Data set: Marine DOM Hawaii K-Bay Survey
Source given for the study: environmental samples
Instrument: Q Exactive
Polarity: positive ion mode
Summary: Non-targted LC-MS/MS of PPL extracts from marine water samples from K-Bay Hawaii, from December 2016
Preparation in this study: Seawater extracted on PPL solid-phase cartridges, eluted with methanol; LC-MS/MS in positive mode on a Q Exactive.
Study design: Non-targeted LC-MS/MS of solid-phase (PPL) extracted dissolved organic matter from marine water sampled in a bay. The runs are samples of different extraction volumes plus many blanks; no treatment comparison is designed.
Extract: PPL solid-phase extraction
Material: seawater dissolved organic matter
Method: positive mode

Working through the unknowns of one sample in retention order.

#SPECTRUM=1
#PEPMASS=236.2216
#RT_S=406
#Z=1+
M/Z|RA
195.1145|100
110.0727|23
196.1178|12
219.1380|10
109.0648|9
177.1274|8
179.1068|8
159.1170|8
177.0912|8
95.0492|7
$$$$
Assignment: Not annotated.

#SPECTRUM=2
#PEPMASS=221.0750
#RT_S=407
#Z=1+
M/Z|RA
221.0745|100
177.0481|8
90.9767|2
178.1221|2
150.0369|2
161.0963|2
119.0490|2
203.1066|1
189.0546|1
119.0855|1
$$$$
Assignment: By mass alone: 119.0855 C9H11+.

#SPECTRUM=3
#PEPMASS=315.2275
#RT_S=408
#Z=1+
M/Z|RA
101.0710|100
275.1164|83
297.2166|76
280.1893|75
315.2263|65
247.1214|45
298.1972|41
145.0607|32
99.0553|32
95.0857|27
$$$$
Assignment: By mass alone: 101.0710 C4H9N2O+, 99.0553 C4H7N2O+, 95.0857 C7H11+.

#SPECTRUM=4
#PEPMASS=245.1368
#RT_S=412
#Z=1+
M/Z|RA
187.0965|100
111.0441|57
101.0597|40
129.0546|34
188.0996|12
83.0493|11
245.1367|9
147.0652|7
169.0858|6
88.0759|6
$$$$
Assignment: By mass alone: 88.0759 C4H10NO+.

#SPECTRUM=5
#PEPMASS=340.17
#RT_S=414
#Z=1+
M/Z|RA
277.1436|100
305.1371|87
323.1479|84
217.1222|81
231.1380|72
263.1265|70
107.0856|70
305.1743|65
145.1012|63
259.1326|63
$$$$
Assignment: By mass alone: 145.1012 C11H13+, 107.0856 C8H11+.

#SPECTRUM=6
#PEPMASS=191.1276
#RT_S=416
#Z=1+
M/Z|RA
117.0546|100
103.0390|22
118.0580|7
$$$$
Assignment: By mass alone: 117.0546 C5H9O3+, 103.0390 C4H7O3+.

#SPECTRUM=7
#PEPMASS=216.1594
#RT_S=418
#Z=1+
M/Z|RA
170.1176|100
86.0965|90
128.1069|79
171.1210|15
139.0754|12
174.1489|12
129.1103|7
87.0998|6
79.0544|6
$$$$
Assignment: By mass alone: 86.0965 C5H12N+. Commonly read as 86.0965 (leucine or isoleucine immonium), though other structures fit. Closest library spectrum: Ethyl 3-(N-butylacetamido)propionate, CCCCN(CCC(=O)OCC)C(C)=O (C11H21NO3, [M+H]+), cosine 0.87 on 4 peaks; too weak to name it.

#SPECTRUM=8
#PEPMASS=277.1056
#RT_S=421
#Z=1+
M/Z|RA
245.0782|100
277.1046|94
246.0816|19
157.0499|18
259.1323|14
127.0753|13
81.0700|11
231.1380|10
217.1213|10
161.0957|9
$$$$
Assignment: By mass alone: 81.0700 C6H9+.
